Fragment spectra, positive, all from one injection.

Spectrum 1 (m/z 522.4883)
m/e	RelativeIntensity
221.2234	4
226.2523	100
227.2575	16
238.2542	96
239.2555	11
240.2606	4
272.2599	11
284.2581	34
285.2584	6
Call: Tentative composition C33H64NO3+. This scan alone may not settle the call. Observed at 10.8 min.

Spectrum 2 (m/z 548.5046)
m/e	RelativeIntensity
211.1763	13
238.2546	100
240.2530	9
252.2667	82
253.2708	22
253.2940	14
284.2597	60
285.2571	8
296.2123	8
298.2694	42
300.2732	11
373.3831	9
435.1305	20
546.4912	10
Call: Tentative composition C35H66NO3+. This scan alone may not settle the call. Observed at 10.8 min.

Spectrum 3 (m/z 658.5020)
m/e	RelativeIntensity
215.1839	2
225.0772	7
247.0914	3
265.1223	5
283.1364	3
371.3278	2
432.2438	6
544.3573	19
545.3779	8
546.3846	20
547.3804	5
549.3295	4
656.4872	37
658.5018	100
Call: Tentative composition C38H69NNaO6+. Another ion of the same compound would help confirm this. Observed at 10.5 min.

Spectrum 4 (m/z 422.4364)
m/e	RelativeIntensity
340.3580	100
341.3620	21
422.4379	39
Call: Tentative composition C28H56NO+. This scan alone may not settle the call. Confidence 0.87. Observed at 10.8 min.
Peak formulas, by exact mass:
340.3580 = C22H46NO+
422.4379 = C28H56NO+ precursor
Candidates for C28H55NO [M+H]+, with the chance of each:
N-cyclohexyldocosanamide, CCCCCCCCCCCCCCCCCCCCCC(=O)NC1CCCCC1 (31%)
other (69%)

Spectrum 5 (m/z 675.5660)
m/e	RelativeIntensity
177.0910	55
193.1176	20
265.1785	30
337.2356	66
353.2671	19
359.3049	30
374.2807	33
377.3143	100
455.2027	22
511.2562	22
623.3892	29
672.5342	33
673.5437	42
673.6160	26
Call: Ranked ion formulas (unconfirmed): C41H75N2O5+ (51% of fragment height). Observed at 10.7 min.

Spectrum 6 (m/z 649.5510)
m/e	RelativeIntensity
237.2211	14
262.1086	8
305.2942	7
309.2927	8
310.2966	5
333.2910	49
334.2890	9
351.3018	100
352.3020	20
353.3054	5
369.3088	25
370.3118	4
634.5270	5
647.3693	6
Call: Likely formula C39H72N2O5 ([M+H]+, ion C39H73N2O5+). Confidence 0.80. Observed at 10.6 min.
Peak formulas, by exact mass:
237.2211 = C16H29O+
305.2942 = C20H37N2+
333.2910 = C21H37N2O+
351.3018 = C21H39N2O2+

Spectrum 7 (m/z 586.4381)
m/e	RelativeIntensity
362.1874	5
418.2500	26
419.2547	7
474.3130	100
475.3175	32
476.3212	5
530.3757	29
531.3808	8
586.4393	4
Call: Likely formula C36H60NO3P ([M+H]+, ion C36H61NO3P+). Class: Benzene and substituted derivatives. Confidence 0.82. Observed at 10.7 min.
Peak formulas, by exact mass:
362.1874 = C20H29NO3P+
418.2500 = C24H37NO3P+
474.3130 = C28H45NO3P+
530.3757 = C32H53NO3P+
586.4393 = C36H61NO3P+ precursor
Candidates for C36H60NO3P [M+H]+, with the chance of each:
CCCCN(CCCC)P(=O)(Oc1ccc(C(C)(C)C)cc1C(C)(C)C)Oc1ccc(C(C)(C)C)cc1C(C)(C)C (in silico) (11%)
CC(C)(C)c1cc(C(C)(C)C)c(OP(N)(=O)Oc2c(C(C)(C)C)cc(C(C)(C)C)cc2C(C)(C)C)c(C(C)(C)C)c1 (in silico) (3%)
other (86%)

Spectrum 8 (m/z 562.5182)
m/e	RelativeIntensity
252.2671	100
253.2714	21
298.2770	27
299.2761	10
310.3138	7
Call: Tentatively the lipid Cer 36:3;O2 (C36H67NO3, [M+H]+). This scan alone may not settle the call. Confidence 0.54. Observed at 11.0 min.
Peak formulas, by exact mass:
252.2671 = C17H34N+

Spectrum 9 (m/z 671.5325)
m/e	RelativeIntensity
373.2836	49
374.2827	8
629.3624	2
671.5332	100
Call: Tentative composition C39H72N2NaO5+. Another ion of the same compound would help confirm this. Confidence 0.79. Observed at 10.6 min.
Peak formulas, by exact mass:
374.2827 = C24H38O3+•
671.5332 = C39H72N2NaO5+ precursor

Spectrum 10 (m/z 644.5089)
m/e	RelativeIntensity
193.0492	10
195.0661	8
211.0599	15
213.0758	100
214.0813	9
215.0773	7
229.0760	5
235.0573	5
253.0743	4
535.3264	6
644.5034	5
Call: Tentative composition C36H70NO8+. This scan alone may not settle the call. Confidence 0.69. Observed at 10.3 min.
Peak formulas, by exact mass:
193.0492 = C10H9O4+
211.0599 = C10H11O5+
213.0758 = C10H13O5+
644.5034 = C36H70NO8+ precursor

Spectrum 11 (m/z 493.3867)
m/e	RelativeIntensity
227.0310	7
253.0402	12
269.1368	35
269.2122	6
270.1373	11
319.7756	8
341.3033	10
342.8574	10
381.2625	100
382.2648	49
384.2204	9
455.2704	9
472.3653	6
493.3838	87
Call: Likely formula C28H54O5 ([M+Na]+, ion C28H54NaO5+). This scan alone may not settle the call. Confidence 0.73. Observed at 10.5 min.
Peak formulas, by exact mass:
269.2122 = C16H29O3+
341.3033 = C21H41O3+
381.2625 = C20H38NaO5+
493.3838 = C28H54NaO5+ precursor
Candidates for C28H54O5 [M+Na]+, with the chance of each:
2-ethylhexyl 6-[6-(2-ethylhexoxy)-6-oxohexoxy]hexanoate, CCCCC(CC)COC(=O)CCCCCOCCCCCC(=O)OCC(CC)CCCC (15%)
other (85%)

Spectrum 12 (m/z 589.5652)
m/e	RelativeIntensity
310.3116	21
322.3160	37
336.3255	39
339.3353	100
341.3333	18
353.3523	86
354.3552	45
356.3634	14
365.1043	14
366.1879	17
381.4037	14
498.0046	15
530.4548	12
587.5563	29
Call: Tentative composition C38H73N2O2+. Observed at 10.6 min.

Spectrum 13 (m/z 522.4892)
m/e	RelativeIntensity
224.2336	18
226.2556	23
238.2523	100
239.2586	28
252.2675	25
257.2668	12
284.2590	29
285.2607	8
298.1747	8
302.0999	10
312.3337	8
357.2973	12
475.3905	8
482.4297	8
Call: Tentative composition C33H64NO3+. This scan alone may not settle the call. Confidence 0.70. Observed at 10.7 min.
Peak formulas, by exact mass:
238.2523 = C16H32N+
252.2675 = C17H34N+
284.2590 = C17H34NO2+

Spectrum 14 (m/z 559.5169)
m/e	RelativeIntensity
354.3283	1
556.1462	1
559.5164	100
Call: Composition C34H68N2NaO2+; not identified further. Another ion of the same compound would help confirm this. Observed at 11.4 min.

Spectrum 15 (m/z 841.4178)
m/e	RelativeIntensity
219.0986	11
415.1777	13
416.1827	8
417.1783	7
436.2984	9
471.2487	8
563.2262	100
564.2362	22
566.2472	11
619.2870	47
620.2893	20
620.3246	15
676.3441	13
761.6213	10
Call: Tentatively CC(C)(C)c1cc(CCC(=O)OCC(COC(=O)CCc2ccc(O)cc2)(COC(=O)CCc2ccc(O)cc2)COC(=O)CCc2ccc(O)cc2)cc(C(C)(C)C)c1O (C49H60O12, [M+H]+). Class: Carboxylic acids and derivatives. This scan alone may not settle the call. Confidence 0.59. Observed at 10.8 min.
Peak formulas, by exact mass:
563.2262 = C32H35O9+
564.2362 = C32H36O9+•
619.2870 = C36H43O9+
676.3441 = C36H52O12+•
Candidates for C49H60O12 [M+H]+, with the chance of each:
CC(C)(C)c1cc(CCC(=O)OCC(COC(=O)CCc2ccc(O)cc2)(COC(=O)CCc2ccc(O)cc2)COC(=O)CCc2ccc(O)cc2)cc(C(C)(C)C)c1O (59%)
other (41%)

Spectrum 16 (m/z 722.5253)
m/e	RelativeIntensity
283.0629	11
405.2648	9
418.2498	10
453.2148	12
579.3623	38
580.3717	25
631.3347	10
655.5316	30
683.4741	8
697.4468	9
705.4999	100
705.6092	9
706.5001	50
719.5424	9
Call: Tentative composition C45H73NO4P+. Another ion of the same compound would help confirm this. Observed at 11.2 min.

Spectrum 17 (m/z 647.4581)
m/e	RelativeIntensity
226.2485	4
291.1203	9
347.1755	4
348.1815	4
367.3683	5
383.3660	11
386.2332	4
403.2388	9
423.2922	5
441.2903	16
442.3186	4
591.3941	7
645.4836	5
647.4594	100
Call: Composition C42H64O3P+; not identified further. This scan alone may not settle the call. Observed at 10.9 min.

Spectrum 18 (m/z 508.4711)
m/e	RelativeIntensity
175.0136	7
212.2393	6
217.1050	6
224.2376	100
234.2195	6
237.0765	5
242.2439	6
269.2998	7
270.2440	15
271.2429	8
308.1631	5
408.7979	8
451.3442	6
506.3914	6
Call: Tentatively the lipid Cer 32:2;O2 (C32H61NO3, [M+H]+). This scan alone may not settle the call. Confidence 0.53. Observed at 10.5 min.
Peak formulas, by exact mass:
224.2376 = C15H30N+
271.2429 = C20H31+

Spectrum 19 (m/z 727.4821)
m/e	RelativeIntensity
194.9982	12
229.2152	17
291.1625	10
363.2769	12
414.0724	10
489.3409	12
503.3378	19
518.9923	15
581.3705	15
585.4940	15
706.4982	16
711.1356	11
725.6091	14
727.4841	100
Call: Tentative composition C45H69NaO4P+. Another ion of the same compound would help confirm this. Observed at 11.1 min.

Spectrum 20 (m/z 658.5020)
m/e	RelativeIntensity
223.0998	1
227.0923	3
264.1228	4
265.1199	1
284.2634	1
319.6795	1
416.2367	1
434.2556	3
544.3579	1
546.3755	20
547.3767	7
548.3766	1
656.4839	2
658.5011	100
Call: Tentative composition C38H69NNaO6+. Another ion of the same compound would help confirm this. Confidence 0.75. Observed at 10.5 min.
Peak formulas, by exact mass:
264.1228 = C14H18NO4+
544.3579 = C30H51NNaO6+
546.3755 = C30H53NNaO6+
658.5011 = C38H69NNaO6+ precursor

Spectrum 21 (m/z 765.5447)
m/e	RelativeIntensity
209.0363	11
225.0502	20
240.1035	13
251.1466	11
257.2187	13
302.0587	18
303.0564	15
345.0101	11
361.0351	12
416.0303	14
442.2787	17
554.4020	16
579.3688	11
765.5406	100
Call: Tentative composition C40H79NO10P+. The selected precursor is its M+1 isotope peak. Observed at 11.1 min.

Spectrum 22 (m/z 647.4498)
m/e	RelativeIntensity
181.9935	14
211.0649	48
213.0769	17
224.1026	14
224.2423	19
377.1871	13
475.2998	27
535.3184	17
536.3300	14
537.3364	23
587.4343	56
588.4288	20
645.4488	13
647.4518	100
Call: Tentative composition C36H64NaO8+. This scan alone may not settle the call. Observed at 10.4 min.

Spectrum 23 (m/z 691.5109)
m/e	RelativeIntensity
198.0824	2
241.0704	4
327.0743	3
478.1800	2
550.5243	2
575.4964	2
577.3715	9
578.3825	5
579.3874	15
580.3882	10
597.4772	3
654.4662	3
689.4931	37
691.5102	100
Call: Tentative composition C39H72NaO8+. Another ion of the same compound would help confirm this. Observed at 11.0 min.

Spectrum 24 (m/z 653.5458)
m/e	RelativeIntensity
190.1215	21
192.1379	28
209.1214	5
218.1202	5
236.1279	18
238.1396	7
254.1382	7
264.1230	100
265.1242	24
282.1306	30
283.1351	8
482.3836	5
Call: Tentative composition C38H73N2O6+. Another ion of the same compound would help confirm this. Confidence 0.72. Observed at 10.5 min.
Peak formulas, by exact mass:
190.1215 = C12H16NO+
192.1379 = C12H18NO+
236.1279 = C13H18NO3+
254.1382 = C13H20NO4+
264.1230 = C14H18NO4+
482.3836 = C28H52NO5+

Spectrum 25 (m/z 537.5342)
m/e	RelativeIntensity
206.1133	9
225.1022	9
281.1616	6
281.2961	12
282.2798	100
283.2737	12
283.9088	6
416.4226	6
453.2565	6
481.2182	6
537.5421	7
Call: Tentative composition C34H69N2O2+. Confidence 0.81. Observed at 11.3 min.
Peak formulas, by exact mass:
281.2961 = C18H37N2+
282.2798 = C18H36NO+
283.2737 = C17H35N2O+
Candidates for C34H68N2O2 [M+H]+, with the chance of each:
N-[2-(hexadecanoylamino)ethyl]hexadecanamide, CCCCCCCCCCCCCCCC(=O)NCCNC(=O)CCCCCCCCCCCCCCC (43%)
2-hexyl-N-[2-(2-hexyldecanoylamino)ethyl]decanamide, CCCCCCCCC(CCCCCC)C(=O)NCCNC(=O)C(CCCCCC)CCCCCCCC (7%)
other (50%)

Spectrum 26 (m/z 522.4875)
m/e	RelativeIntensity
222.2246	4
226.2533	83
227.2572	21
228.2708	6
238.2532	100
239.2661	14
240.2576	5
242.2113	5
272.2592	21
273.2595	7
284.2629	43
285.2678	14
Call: Tentative composition C33H64NO3+. This scan alone may not settle the call. Confidence 0.70. Observed at 10.7 min.
Peak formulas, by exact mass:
226.2533 = C15H32N+
238.2532 = C16H32N+
242.2113 = C14H28NO2+
272.2592 = C16H34NO2+

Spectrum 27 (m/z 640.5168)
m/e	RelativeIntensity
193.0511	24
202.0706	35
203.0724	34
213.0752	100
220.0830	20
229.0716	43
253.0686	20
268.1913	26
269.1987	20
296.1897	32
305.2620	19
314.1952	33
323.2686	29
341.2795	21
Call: Tentative composition C37H70NO7+. This scan alone may not settle the call. Observed at 10.3 min.

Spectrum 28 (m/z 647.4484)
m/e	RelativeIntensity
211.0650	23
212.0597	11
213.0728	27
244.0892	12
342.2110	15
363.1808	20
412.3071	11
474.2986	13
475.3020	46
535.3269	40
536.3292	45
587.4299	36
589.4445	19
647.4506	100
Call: Tentative composition C36H64NaO8+. This scan alone may not settle the call. Observed at 10.4 min.

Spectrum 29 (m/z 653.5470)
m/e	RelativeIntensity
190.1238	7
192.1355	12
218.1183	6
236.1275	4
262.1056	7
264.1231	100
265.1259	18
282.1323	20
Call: Tentative composition C38H73N2O6+. Another ion of the same compound would help confirm this. Confidence 0.68. Observed at 10.5 min.
Peak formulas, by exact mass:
218.1183 = C13H16NO2+
236.1275 = C13H18NO3+
264.1231 = C14H18NO4+
282.1323 = C14H20NO5+

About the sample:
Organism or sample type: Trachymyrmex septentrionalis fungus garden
Mass spectrometer: maXis
Sample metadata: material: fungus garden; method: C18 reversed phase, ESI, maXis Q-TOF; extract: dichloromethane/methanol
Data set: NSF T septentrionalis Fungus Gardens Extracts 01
